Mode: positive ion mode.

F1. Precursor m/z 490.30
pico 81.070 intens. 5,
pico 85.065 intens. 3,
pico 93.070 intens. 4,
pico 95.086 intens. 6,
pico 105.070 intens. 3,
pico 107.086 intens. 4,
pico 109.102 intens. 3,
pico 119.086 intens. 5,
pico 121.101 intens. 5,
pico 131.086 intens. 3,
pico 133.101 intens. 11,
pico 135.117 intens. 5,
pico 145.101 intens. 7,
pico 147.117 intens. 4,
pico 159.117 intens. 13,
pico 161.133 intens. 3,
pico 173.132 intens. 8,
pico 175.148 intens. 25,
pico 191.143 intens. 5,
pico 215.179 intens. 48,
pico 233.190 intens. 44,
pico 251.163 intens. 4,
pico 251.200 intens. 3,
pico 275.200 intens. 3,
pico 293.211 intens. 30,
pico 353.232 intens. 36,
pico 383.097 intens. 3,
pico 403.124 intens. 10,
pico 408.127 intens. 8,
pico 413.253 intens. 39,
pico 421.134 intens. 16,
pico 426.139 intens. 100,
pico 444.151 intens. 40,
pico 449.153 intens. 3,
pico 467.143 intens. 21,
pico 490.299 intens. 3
Low-mass fragments fit 173.132 C13H17+, 159.117 C12H15+, 145.101 C11H13+, 121.101 C9H13+, 119.086 C9H11+, 95.086 C7H11+. It comes off at 6.1 min.

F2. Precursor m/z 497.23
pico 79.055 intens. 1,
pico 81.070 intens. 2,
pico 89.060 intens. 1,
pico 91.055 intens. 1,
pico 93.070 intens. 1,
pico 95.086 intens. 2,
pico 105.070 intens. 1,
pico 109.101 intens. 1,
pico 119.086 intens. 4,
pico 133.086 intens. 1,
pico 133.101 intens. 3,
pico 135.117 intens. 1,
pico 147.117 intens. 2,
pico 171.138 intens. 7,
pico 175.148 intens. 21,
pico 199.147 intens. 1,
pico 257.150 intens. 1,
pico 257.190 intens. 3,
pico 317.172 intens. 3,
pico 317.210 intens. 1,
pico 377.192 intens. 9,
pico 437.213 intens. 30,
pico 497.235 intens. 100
Low-mass fragments fit 147.117 C11H15+, 119.086 C9H11+, 105.070 C8H9+, 95.086 C7H11+, 81.070 C6H9+. It comes off at 6.1 min.

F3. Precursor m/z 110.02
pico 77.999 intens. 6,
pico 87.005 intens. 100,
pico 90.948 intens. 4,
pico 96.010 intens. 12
Reads as magnesium adduct ion (MgC2H4N3O+). Confidence 0.92. It comes off at 6.1 min.

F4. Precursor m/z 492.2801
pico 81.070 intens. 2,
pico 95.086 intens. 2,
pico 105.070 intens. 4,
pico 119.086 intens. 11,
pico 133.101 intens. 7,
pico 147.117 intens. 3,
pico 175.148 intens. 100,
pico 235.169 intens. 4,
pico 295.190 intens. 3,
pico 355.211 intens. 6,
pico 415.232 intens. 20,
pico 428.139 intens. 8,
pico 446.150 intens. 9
Low-mass fragments fit 119.086 C9H11+. It comes off at 6.1 min.

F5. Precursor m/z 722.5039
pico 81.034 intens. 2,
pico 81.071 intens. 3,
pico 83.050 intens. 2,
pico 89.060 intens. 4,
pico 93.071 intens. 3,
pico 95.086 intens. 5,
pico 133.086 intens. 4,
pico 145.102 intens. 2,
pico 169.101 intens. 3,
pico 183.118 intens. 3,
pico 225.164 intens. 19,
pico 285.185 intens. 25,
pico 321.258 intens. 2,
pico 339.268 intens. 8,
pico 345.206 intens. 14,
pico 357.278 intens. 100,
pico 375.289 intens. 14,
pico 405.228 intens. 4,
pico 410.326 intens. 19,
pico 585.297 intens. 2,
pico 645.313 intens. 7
No annotation. It comes off at 6.2 min.

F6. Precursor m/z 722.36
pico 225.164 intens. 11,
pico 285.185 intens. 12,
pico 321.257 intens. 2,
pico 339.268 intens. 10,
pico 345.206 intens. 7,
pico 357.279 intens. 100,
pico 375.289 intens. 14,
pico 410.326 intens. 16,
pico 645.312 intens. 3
No confident match or formula. It comes off at 6.1 min.

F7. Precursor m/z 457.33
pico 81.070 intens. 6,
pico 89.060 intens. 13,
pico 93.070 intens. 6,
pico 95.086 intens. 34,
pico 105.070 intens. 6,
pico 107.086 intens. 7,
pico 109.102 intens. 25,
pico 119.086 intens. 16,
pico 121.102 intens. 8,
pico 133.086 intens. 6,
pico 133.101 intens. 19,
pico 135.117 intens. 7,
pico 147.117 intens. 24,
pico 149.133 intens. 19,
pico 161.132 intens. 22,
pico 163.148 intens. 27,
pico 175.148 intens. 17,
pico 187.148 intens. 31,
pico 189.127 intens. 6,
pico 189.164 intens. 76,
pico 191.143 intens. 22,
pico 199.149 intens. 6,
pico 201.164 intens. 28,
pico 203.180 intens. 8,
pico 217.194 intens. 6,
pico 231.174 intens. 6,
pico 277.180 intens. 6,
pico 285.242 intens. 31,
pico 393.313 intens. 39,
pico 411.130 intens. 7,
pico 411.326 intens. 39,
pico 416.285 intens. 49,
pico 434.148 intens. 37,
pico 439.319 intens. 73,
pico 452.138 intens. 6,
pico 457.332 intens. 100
Low-mass fragments fit 163.148 C12H19+, 161.132 C12H17+, 149.133 C11H17+, 147.117 C11H15+, 135.117 C10H15+, 121.102 C9H13+, 119.086 C9H11+, 109.102 C8H13+, 107.086 C8H11+, 105.070 C8H9+, 95.086 C7H11+, 93.070 C7H9+, 89.060 C4H9O2+, 81.070 C6H9+. Commonly read as 89.060 (polyethylene glycol unit), though other structures fit. It comes off at 6.1 min.

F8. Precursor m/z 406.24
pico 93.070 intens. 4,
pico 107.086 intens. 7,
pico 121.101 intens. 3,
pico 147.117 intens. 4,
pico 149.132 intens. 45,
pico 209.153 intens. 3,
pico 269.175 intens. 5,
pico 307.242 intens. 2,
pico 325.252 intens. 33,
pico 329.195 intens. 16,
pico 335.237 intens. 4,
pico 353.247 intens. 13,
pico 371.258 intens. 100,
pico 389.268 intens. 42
Low-mass fragments fit 149.132 C11H17+, 107.086 C8H11+. It comes off at 6.0 min.

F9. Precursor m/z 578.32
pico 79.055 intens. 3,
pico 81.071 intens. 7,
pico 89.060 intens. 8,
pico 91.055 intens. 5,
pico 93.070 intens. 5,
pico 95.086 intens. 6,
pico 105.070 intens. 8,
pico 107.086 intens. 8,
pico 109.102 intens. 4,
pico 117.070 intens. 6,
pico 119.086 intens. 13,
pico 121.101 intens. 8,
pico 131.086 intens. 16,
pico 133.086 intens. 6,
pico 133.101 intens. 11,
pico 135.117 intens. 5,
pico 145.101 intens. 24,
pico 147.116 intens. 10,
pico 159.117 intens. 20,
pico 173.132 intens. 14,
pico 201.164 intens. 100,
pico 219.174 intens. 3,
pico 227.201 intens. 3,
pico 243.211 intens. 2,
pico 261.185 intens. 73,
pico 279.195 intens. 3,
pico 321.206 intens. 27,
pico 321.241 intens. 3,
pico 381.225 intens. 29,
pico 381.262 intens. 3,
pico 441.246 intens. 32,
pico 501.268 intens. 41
Low-mass fragments fit 173.132 C13H17+, 159.117 C12H15+, 147.116 C11H15+, 145.101 C11H13+, 135.117 C10H15+, 131.086 C10H11+, 121.101 C9H13+, 119.086 C9H11+, 117.070 C9H9+, 107.086 C8H11+, 105.070 C8H9+, 95.086 C7H11+, 93.070 C7H9+, 89.060 C4H9O2+, 81.071 C6H9+. It comes off at 6.1 min.

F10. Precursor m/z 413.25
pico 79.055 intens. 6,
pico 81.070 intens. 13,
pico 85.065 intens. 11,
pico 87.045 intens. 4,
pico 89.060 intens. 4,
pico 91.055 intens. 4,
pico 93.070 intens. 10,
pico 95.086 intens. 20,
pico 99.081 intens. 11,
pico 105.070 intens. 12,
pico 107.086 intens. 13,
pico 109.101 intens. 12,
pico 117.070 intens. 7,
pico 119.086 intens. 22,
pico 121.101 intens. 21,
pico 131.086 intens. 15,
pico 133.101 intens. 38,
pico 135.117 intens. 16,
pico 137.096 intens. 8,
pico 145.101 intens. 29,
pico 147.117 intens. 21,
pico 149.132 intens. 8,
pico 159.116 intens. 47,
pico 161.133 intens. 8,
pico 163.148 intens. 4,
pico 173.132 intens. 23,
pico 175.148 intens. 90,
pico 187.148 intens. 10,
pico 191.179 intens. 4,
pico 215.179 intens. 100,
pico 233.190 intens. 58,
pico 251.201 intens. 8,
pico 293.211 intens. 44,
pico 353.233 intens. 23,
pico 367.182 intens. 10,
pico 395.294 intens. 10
Low-mass fragments fit 173.132 C13H17+, 161.133 C12H17+, 159.116 C12H15+, 149.132 C11H17+, 147.117 C11H15+, 145.101 C11H13+, 135.117 C10H15+, 131.086 C10H11+, 121.101 C9H13+, 119.086 C9H11+, 117.070 C9H9+, 109.101 C8H13+, 107.086 C8H11+, 105.070 C8H9+, 99.081 C6H11O+, 95.086 C7H11+, 93.070 C7H9+, 85.065 C5H9O+, 81.070 C6H9+, 79.055 C6H7+. It comes off at 6.1 min.

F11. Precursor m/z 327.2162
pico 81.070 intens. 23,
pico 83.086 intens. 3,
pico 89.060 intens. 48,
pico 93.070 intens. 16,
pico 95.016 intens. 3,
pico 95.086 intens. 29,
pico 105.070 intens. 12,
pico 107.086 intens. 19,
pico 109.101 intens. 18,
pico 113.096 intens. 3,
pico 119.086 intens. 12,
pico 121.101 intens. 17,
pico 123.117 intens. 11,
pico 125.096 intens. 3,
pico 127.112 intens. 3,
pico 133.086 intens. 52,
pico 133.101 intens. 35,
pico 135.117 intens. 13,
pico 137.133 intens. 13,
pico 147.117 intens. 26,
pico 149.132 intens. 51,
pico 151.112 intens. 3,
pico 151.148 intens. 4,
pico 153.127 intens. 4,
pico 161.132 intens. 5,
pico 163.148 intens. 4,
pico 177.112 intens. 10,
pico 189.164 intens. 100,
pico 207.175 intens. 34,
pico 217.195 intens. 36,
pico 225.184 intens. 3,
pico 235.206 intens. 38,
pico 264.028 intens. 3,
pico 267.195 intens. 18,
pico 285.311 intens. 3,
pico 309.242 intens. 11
Low-mass fragments fit 149.132 C11H17+, 147.117 C11H15+, 137.133 C10H17+, 135.117 C10H15+, 123.117 C9H15+, 121.101 C9H13+, 119.086 C9H11+, 109.101 C8H13+, 107.086 C8H11+, 105.070 C8H9+, 95.086 C7H11+, 93.070 C7H9+, 89.060 C4H9O2+, 81.070 C6H9+. Commonly read as 89.060 (polyethylene glycol unit), though other structures fit. It comes off at 6.2 min.

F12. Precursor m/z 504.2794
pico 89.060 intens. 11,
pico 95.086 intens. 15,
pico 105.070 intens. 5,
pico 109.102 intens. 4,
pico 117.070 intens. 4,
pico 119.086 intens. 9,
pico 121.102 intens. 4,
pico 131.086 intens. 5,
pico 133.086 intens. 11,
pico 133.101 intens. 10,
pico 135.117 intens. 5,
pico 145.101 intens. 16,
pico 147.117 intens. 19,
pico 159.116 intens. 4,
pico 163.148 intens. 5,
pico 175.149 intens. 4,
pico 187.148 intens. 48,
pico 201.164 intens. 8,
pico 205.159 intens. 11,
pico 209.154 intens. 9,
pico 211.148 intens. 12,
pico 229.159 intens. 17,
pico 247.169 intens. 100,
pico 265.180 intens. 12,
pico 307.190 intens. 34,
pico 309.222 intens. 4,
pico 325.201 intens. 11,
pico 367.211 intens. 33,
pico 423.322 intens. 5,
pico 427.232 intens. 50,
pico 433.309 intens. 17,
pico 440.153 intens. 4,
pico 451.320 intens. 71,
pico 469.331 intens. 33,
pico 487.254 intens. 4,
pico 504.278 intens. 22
Low-mass fragments fit 147.117 C11H15+, 145.101 C11H13+, 119.086 C9H11+, 95.086 C7H11+, 89.060 C4H9O2+. It comes off at 6.2 min.

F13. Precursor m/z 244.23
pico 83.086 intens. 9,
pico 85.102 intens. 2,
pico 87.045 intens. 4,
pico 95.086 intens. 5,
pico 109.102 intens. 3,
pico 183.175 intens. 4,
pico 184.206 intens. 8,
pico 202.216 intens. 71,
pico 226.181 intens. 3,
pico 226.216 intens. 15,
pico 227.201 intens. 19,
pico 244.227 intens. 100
No confident match or formula. It comes off at 6.0 min.

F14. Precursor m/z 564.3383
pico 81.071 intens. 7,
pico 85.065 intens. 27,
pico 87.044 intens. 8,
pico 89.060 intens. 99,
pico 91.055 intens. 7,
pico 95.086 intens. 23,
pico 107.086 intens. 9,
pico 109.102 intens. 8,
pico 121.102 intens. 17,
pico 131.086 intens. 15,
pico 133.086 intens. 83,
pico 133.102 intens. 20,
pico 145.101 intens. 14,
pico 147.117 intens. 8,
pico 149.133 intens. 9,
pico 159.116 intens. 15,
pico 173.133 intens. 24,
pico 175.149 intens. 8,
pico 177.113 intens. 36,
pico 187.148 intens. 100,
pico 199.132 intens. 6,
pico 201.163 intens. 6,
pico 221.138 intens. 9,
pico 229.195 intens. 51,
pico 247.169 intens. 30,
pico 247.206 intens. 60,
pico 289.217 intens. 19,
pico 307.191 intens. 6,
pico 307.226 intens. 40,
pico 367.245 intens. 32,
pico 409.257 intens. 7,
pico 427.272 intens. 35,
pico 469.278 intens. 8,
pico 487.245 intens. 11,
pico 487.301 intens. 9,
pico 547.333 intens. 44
Low-mass fragments fit 173.133 C13H17+, 159.116 C12H15+, 149.133 C11H17+, 147.117 C11H15+, 145.101 C11H13+, 131.086 C10H11+, 121.102 C9H13+, 109.102 C8H13+, 107.086 C8H11+, 95.086 C7H11+, 91.055 C7H7+, 89.060 C4H9O2+, 87.044 C4H7O2+, 85.065 C5H9O+, 81.071 C6H9+. Commonly read as 89.060 (polyethylene glycol unit), though other structures fit. It comes off at 6.1 min.

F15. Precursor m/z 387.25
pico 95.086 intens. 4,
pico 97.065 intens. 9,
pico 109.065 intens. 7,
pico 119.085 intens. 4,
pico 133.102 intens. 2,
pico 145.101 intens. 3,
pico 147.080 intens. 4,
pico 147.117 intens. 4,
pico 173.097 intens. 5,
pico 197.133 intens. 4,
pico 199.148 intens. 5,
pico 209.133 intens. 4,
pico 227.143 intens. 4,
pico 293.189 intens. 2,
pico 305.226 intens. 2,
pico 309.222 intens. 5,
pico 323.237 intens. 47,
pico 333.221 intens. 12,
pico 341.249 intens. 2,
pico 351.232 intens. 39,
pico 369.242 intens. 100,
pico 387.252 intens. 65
Low-mass fragments fit 109.065 C7H9O+, 97.065 C6H9O+. It comes off at 6.1 min.

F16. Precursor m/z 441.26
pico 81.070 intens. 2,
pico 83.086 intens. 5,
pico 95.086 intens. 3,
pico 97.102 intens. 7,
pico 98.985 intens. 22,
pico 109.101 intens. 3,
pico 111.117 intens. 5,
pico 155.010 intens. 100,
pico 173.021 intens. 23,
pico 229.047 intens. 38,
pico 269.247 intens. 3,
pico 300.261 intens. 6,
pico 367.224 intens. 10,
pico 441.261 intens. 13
Low-mass fragments fit 111.117 C8H15+, 97.102 C7H13+, 83.086 C6H11+. It comes off at 6.0 min.

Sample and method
Organism: Homo sapiens
Instrument: Q Exactive
This injection: material: feces; method: Q Exactive
Data set: AMG SeedGrant
Accession: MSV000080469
